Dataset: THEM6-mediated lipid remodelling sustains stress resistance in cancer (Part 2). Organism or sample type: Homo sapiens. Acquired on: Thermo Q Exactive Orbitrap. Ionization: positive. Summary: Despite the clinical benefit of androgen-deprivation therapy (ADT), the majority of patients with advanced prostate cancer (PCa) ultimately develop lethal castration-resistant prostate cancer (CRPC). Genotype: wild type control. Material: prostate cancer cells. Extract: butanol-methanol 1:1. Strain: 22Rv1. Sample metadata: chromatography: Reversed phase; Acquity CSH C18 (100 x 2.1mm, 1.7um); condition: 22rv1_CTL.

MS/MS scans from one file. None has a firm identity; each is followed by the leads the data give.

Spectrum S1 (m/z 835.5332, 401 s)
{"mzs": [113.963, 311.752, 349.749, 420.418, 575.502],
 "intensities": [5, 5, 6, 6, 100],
 "ann": ["", "", "", "", "C37H67O4+"]}
-> Ion C43H80O13P+, likely [M+H]+ of C43H79O13P; structure open. (p = 0.81)

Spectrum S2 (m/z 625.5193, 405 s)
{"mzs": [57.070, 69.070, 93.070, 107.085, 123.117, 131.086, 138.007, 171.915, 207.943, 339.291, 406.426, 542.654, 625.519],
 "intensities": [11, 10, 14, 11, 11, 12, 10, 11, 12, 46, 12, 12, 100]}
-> Candidate ion formulas, none certain: C41H69O4+, score 0.58. If right, neutral C41H68O4, [M+H]+. If C41H69O4+: fragment formulas: 339.291 C21H39O3+, 131.086 C10H11+, 123.117 C9H15+, 107.085 C8H11+, 93.070 C7H9+, 69.070 C5H9+, 57.070 C4H9+.

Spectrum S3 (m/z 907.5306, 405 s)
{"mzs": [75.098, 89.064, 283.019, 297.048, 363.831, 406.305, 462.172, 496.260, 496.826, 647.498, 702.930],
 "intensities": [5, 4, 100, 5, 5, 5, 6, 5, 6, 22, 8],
 "ann": ["", "", "C6H13NaO9P+", "", "", "", "", "", "", "C34H73NaO7P+", ""]}
-> Ion C47H81NaO13P+, likely [M+Na]+ of C47H81O13P; structure open. (p = 0.72)

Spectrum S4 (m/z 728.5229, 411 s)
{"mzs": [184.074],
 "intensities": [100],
 "ann": ["C5H15NO4P+"]}
-> Ion C40H75NO8P+, likely [M+H]+ of C40H74NO8P; structure open. Class: Glycerophospholipids. (p = 0.92)

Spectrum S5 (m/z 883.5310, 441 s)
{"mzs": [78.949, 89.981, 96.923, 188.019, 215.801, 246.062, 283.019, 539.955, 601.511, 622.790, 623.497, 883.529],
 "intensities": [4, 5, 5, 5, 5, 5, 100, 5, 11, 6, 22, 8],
 "ann": ["", "", "", "", "", "", "C6H13NaO9P+", "", "", "", "", "C45H81NaO13P+ (precursor)"]}
-> Likely the lipid PI 36:3 (C45H81O13P, [M+Na]+). A better scan would help confirm this. (p = 0.75)

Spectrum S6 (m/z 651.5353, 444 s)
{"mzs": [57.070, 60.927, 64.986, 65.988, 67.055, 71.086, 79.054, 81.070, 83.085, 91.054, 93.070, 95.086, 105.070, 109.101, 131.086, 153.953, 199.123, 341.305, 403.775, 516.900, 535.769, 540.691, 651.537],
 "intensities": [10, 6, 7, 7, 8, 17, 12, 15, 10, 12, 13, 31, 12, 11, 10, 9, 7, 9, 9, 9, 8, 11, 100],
 "ann": ["C4H9+", "", "HO4+", "", "C5H7+", "C5H11+", "C6H7+", "C6H9+", "C6H11+", "C7H7+", "C7H9+", "C7H11+", "C8H9+", "C8H13+", "C10H11+", "", "", "C21H41O3+", "", "", "", "", "C43H71O4+ (precursor)"]}
-> Ion formula probably C43H71O4+.

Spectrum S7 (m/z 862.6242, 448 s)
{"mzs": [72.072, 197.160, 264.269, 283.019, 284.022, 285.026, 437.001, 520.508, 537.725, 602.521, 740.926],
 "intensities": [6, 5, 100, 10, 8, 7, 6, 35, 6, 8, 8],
 "ann": ["", "", "C18H34N+", "", "", "", "", "C34H66NO2+", "", "", ""]}
-> Tentatively the lipid Hex2Cer 34:1;O2 (C46H87NO13, [M+H]+). (p = 0.69)

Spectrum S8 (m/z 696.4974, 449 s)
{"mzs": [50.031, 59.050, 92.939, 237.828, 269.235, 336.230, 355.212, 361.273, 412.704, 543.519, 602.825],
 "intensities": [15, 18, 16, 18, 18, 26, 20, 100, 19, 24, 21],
 "ann": ["", "C3H7O+", "", "", "", "C16H35NO4P+", "", "C23H37O3+", "", "", ""]}
-> Ion formula probably C39H71NO7P+. (p = 0.80)

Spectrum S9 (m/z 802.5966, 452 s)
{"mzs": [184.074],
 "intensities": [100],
 "ann": ["C5H15NO4P+"]}
-> Ion C44H85NO9P+, likely [M+H]+ of C44H84NO9P; structure open. (p = 0.81)

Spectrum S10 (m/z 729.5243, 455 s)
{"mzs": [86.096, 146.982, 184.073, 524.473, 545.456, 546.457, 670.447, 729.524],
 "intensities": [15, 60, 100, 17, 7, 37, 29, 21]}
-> Composition C38H76NNaO8P+; not identified further. Class: Glycerophospholipids. What was isolated is the M+1 isotope of that ion. (p = 0.93)

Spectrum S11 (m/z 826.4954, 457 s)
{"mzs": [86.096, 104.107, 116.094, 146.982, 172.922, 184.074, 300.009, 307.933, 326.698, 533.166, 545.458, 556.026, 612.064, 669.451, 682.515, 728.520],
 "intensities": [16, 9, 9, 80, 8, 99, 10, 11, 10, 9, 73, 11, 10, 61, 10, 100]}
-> Precursor loses H3PO4 to 728.520. Low-mass fragments fit 104.107 C5H14NO+, 86.096 C5H12N+.

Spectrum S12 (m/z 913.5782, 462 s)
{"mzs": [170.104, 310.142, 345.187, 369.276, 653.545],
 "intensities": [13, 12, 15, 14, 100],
 "ann": ["", "C16H22O6+•", "", "C18H42O5P+", ""]}
-> Tentatively the lipid PI 40:5 (C49H85O13P, [M+H]+). (p = 0.64)

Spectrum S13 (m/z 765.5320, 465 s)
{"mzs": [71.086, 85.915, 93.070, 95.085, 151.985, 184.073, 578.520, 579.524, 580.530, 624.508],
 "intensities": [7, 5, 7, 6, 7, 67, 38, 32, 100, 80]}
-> Low-mass fragments fit 95.085 C7H11+, 93.070 C7H9+, 71.086 C5H11+.

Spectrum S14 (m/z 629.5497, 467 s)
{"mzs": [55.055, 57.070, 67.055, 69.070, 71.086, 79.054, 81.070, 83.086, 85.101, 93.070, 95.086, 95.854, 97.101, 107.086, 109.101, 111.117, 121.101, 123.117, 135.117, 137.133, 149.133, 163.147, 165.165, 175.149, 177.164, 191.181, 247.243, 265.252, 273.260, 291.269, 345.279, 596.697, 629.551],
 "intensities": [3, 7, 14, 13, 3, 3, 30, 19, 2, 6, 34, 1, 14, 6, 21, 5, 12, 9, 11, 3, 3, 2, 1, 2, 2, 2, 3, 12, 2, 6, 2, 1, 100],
 "ann": ["C4H7+", "C4H9+", "C5H7+", "C5H9+", "C5H11+", "C6H7+", "C6H9+", "C6H11+", "C6H13+", "C7H9+", "C7H11+", "", "C7H13+", "C8H11+", "C8H13+", "C8H15+", "C9H13+", "C9H15+", "C10H15+", "C10H17+", "C11H17+", "", "C12H21+", "C13H19+", "C13H21+", "C14H23+", "C18H31+", "C18H33O+", "", "C20H35O+", "C23H37O2+", "", "C41H73O4+ (precursor)"]}
-> Ion formula probably C41H73O4+.

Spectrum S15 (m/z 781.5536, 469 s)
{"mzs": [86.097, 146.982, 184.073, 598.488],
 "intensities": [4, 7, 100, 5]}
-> Ion formula probably C42H80NNaO8P+. What was isolated is the M+1 isotope of that ion. (p = 0.56)

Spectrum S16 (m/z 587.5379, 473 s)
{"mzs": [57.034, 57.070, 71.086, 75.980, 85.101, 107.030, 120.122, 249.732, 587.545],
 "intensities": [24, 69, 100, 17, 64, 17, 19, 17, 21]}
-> Low-mass fragments fit 85.101 C6H13+, 71.086 C5H11+, 57.070 C4H9+, 57.034 C3H5O+. Candidate ion formulas, none certain: C39H71O3+, score 0.24; C34H71N2O5+, score 0.10.
